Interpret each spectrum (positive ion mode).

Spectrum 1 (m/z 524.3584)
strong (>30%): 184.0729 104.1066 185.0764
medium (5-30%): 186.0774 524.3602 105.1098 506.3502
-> Ion formula probably C26H53NO7P+. What was isolated is the M+2 isotope of that ion. Confidence 0.75. RT 7.7 min.

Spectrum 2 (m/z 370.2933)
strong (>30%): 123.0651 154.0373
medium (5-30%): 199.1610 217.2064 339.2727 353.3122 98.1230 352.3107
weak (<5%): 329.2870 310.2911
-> Ion formula probably C21H40NO4+. A better scan would help confirm this. Confidence 0.75. RT 7.0 min.
Peak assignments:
  m/z 123.0651 C4H11O4+

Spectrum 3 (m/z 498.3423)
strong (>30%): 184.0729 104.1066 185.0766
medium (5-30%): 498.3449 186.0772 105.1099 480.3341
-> Ion formula probably C24H51NO7P+. What was isolated is the M+2 isotope of that ion. Confidence 0.67. RT 7.5 min.

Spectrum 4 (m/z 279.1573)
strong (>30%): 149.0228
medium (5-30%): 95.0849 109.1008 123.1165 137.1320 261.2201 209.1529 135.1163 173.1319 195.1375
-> Likely formula C16H22O4 ([M+H]+, ion C16H23O4+). Likely class: Benzene and substituted derivatives. Confidence 0.99. RT 7.6 min.
Peak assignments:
  m/z 209.1529 C13H21O2+ (C3H2O2 lost)
  m/z 195.1375 C12H19O2+ (C4H4O2 lost)
  m/z 173.1319 C13H17+
  m/z 149.0228 C8H5O3+
  m/z 137.1320 C10H17+
  m/z 135.1163 C10H15+
  m/z 123.1165 C9H15+
  m/z 109.1008 C8H13+
  m/z 95.0849 C7H11+
Structure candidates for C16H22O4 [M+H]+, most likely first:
  Dibutyl phthalate, CCCCOC(=O)c1ccccc1C(=O)OCCCC 0.30
  Diisobutyl phthalate, CC(C)COC(=O)c1ccccc1C(=O)OCC(C)C 0.10
  MEHP, CCCCC(CC)COC(=O)c1ccccc1C(=O)O 0.04
  none of these 0.56

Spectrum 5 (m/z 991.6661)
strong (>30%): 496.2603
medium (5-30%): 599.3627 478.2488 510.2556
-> Ion formula C48H101N2O14P2+; adduct and structure open. A better scan would help confirm this. Confidence 0.96. RT 7.4 min.

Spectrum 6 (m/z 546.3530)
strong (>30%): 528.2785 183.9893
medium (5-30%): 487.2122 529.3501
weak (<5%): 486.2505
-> Ion formula C28H53NO7P+; adduct and structure open. A better scan would help confirm this. Some main peaks are unassigned, so the spectrum may be mixed. RT 7.3 min.

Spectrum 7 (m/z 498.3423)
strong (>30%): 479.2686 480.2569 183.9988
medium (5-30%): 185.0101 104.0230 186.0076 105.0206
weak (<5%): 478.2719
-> Ion formula probably C27H48NO7+. A better scan would help confirm this. Some main peaks are unassigned, so the spectrum may be mixed. RT 7.5 min.

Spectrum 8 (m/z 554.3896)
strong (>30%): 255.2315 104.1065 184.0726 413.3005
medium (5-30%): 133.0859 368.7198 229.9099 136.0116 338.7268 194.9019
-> Ion formula probably C26H57N3O7P+. A better scan would help confirm this. Confidence 0.68. RT 7.3 min.
Peak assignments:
  m/z 413.3005 C20H46O6P+
  m/z 255.2315 C16H31O2+
  m/z 184.0726 C5H15NO4P+
  m/z 104.1065 C5H14NO+

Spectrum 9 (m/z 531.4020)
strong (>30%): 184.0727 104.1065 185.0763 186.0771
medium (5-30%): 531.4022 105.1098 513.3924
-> Mass differences fit H2O to 513.3924. By mass alone: 104.1065 C5H14NO+. Commonly read as 104.1065 (choline), though other structures fit. RT 7.7 min.

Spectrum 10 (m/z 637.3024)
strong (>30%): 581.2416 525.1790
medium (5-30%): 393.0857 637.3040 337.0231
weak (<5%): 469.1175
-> Ion formula probably C33H51O8P2+. This ion alone may not settle the call. Confidence 0.71. RT 7.9 min.
Peak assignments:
  m/z 637.3040 C33H51O8P2+ precursor
  m/z 581.2416 C29H43O8P2+ (C4H8 lost)
  m/z 525.1790 C25H35O8P2+
  m/z 469.1175 C21H27O8P2+
  m/z 393.0857 C15H23O8P2+
  m/z 337.0231 C11H15O8P2+

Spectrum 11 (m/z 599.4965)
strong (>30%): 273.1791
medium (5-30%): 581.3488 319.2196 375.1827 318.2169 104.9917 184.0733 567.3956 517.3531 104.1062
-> Ranked ion formulas (unconfirmed): C34H67N2O6+, score 0.14. By mass alone: 104.1062 C5H14NO+. RT 7.1 min.

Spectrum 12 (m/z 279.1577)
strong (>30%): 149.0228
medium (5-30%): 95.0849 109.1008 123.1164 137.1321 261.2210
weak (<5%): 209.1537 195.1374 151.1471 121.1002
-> Likely formula C16H22O4 ([M+H]+, ion C16H23O4+). Confidence 0.93. RT 7.2 min.
Peak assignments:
  m/z 209.1537 C13H21O2+ (C3H2O2 lost)
  m/z 195.1374 C12H19O2+ (C4H4O2 lost)
  m/z 151.1471 C11H19+
  m/z 149.0228 C8H5O3+
  m/z 137.1321 C10H17+
  m/z 123.1164 C9H15+
  m/z 109.1008 C8H13+
  m/z 95.0849 C7H11+
Structure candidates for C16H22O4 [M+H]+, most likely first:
  Dibutyl phthalate, CCCCOC(=O)c1ccccc1C(=O)OCCCC 0.30
  Diisobutyl phthalate, CC(C)COC(=O)c1ccccc1C(=O)OCC(C)C 0.07
  MEHP, CCCCC(CC)COC(=O)c1ccccc1C(=O)O 0.05
  none of these 0.58

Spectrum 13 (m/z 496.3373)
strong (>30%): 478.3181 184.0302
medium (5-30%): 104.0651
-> Ion formula C24H51NO7P+; adduct and structure open. Possibly formed in the source. Some main peaks are unassigned, so the spectrum may be mixed. RT 7.6 min.

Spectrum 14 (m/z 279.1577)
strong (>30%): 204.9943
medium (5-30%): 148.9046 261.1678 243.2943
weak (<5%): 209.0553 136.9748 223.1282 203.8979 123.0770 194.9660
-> Ion formula C16H23O4+; adduct and structure open. A better scan would help confirm this. Some main peaks are unassigned, so the spectrum may be mixed. RT 7.3 min.

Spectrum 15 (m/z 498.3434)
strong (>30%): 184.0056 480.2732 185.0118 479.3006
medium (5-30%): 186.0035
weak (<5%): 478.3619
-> Ion formula probably C24H51NO7P+. What was isolated is the M+2 isotope of that ion. RT 7.2 min.

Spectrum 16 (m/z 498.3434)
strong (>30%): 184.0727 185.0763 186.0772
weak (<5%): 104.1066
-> Ion formula probably C24H51NO7P+. What was isolated is the M+2 isotope of that ion. Confidence 0.83. RT 7.2 min.

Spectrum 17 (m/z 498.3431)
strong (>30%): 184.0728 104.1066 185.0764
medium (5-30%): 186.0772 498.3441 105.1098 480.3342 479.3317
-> Ion formula C24H51NO7P+; adduct and structure open. Likely class: Glycerophospholipids. What was isolated is the M+2 isotope of that ion. Confidence 0.92. RT 7.4 min.

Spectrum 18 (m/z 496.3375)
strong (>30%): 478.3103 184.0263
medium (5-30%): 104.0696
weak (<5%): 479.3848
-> Ion formula C24H51NO7P+; adduct and structure open. A better scan would help confirm this. Some main peaks are unassigned, so the spectrum may be mixed. RT 7.9 min.

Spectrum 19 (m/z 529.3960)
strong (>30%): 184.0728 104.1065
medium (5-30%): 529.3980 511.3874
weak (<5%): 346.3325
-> Ranked ion formulas (unconfirmed): C25H58N2O7P+, score 0.46. Mass differences fit H2O to 511.3874. By mass alone: 104.1065 C5H14NO+. Commonly read as 104.1065 (choline), though other structures fit. RT 7.8 min.

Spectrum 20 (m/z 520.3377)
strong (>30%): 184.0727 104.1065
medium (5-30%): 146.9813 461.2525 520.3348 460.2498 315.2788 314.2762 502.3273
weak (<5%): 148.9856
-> A weak lead: LPC 18:2, C26H50NO7P, [M+H]+. Confidence 0.53. RT 7.2 min.
Peak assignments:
  m/z 520.3348 C26H51NO7P+ precursor
  m/z 502.3273 C26H49NO6P+ (H2O lost)
  m/z 184.0727 C5H15NO4P+
  m/z 104.1065 C5H14NO+

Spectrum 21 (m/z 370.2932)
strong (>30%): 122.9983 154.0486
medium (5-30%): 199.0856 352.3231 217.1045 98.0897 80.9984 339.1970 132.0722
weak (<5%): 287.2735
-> Ion formula probably C21H40NO4+. A better scan would help confirm this. RT 7.2 min.

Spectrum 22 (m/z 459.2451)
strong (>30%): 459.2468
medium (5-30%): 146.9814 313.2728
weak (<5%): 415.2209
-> Tentatively C=COP(=O)(O)OCC(O)COC(=O)CCCCCCCCCCCCCCC or a related isomer (C21H41O7P, [M+Na]+). Likely class: Glycerophospholipids. Confidence 0.51. RT 7.5 min.
Peak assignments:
  m/z 459.2468 C21H41NaO7P+ precursor
  m/z 415.2209 C19H37NaO6P+ (C2H4O lost)
  m/z 313.2728 C19H37O3+
  m/z 146.9814 C2H5NaO4P+
Structure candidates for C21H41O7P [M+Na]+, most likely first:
  C=COP(=O)(O)OCC(O)COC(=O)CCCCCCCCCCCCCCC 0.25
  CCCCCCCCCCCCCCCC(=O)OCC(O)COP1(=O)OCCO1 (in silico) 0.10
  none of these 0.65

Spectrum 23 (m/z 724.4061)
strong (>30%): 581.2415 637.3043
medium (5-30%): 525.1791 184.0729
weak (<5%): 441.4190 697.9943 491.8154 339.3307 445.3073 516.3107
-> Ranked ion formulas (unconfirmed): C38H64NO8P2+, score 0.18. RT 7.8 min.

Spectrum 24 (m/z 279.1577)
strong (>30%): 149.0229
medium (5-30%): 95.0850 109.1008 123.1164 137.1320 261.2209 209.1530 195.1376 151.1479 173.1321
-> Likely formula C16H22O4 ([M+H]+, ion C16H23O4+). Likely class: Benzene and substituted derivatives. Confidence 0.99. RT 7.3 min.
Peak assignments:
  m/z 209.1530 C13H21O2+ (C3H2O2 lost)
  m/z 195.1376 C12H19O2+ (C4H4O2 lost)
  m/z 173.1321 C13H17+
  m/z 151.1479 C11H19+
  m/z 149.0229 C8H5O3+
  m/z 137.1320 C10H17+
  m/z 123.1164 C9H15+
  m/z 109.1008 C8H13+
  m/z 95.0850 C7H11+
Structure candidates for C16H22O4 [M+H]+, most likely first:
  Dibutyl phthalate, CCCCOC(=O)c1ccccc1C(=O)OCCCC 0.30
  Diisobutyl phthalate, CC(C)COC(=O)c1ccccc1C(=O)OCC(C)C 0.10
  MEHP, CCCCC(CC)COC(=O)c1ccccc1C(=O)O 0.04
  none of these 0.56

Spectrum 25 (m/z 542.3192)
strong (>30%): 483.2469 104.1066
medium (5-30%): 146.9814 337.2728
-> Likely formula C26H50NO7P ([M+Na]+, ion C26H50NNaO7P+). Likely class: Glycerophospholipids. Confidence 0.97. RT 7.1 min.
Peak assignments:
  m/z 483.2469 C23H41NaO7P+ (C3H9N lost)
  m/z 337.2728 C21H37O3+
  m/z 146.9814 C2H5NaO4P+
  m/z 104.1066 C5H14NO+

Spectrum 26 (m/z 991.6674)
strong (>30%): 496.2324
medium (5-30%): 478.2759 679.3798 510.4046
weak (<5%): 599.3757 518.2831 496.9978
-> Ion formula probably C48H101N2O14P2+. A better scan would help confirm this. RT 7.3 min.

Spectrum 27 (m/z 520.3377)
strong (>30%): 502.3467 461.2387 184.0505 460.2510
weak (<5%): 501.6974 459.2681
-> Ion formula probably C26H51NO7P+. A better scan would help confirm this. Some main peaks are unassigned, so the spectrum may be mixed. RT 7.2 min.

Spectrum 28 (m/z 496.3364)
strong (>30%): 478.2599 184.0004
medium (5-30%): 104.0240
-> Ion formula C24H51NO7P+; adduct and structure open. A better scan would help confirm this. Some main peaks are unassigned, so the spectrum may be mixed. RT 7.5 min.

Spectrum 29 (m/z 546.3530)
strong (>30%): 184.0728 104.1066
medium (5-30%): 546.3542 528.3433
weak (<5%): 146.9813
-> Probably LPC 20:3, C28H52NO7P, as [M+H]+. Confidence 0.72. RT 7.3 min.
Peak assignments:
  m/z 546.3542 C28H53NO7P+ precursor
  m/z 528.3433 C28H51NO6P+ (H2O lost)
  m/z 184.0728 C5H15NO4P+
  m/z 104.1066 C5H14NO+

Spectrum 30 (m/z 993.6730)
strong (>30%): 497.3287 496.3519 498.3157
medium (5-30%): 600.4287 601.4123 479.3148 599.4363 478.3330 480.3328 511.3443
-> Ion formula probably C48H101N2O14P2+. What was isolated is the M+2 isotope of that ion. Confidence 0.86. RT 7.5 min.

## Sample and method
Organism or sample type: Homo sapiens
MS platform: LTQ Velos ETD
Study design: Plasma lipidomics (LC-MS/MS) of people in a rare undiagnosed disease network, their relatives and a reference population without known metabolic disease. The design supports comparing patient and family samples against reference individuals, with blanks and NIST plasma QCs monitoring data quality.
Material: blood plasma
Method: LC-MS/MS lipidomics positive mode
Clinical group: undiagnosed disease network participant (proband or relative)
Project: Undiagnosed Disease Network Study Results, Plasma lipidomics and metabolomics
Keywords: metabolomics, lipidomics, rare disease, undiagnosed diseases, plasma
